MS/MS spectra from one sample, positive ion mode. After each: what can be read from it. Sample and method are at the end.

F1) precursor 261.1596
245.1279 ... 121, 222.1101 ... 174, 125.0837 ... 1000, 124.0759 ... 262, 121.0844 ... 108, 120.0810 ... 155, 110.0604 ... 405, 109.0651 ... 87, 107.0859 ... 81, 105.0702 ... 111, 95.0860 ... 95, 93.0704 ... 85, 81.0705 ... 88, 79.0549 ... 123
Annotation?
Ion C15H21N2O2+, likely [M+H]+ of C15H20N2O2; structure open. Elutes at 9.4 min.
Peak formulas, by exact mass: 124.0759 C7H10NO+ | 120.0810 C8H10N+ | 110.0604 C6H8NO+ | 109.0651 C7H9O+ | 107.0859 C8H11+ | 105.0702 C8H9+ | 95.0860 C7H11+ | 93.0704 C7H9+ | 81.0705 C6H9+ | 79.0549 C6H7+

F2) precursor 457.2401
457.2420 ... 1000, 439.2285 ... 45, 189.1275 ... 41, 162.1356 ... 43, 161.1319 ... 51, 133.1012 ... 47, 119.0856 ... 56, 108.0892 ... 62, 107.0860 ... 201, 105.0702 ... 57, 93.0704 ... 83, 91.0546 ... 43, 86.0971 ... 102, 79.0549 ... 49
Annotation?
Best ion formula, uncertain: C19H33N6O7+. This spectrum alone may not be enough to confirm it. Elutes at 9.4 min.
Peak formulas, by exact mass: 457.2420 precursor | 189.1275 C13H17O+ | 162.1356 C5H16N5O+ | 161.1319 C12H17+ | 133.1012 C10H13+ | 119.0856 C9H11+ | 107.0860 C8H11+ | 105.0702 C8H9+ | 93.0704 C7H9+ | 91.0546 C7H7+ | 86.0971 C5H12N+ | 79.0549 C6H7+

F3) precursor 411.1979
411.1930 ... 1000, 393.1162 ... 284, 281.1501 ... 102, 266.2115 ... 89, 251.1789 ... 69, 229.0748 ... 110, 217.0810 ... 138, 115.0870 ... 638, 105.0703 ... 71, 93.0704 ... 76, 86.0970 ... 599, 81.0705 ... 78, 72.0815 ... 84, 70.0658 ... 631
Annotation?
By mass alone: 115.0870 C5H11N2O+, 105.0703 C8H9+, 93.0704 C7H9+, 86.0970 C5H12N+, 81.0705 C6H9+. Often a marker: 86.0970 (leucine or isoleucine immonium); isomers are possible. Elutes at 9.4 min.

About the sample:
Mass spectrometer: Q Exactive
Sample: run type: medium control; medium: OBA agar; extract: ethyl acetate
Title: Streptomyces scabiei 87.22 MYMm/YMSm/OBA positive and negative ionization mode
Tags: plant pathogen Streptomyces scabiei
Repository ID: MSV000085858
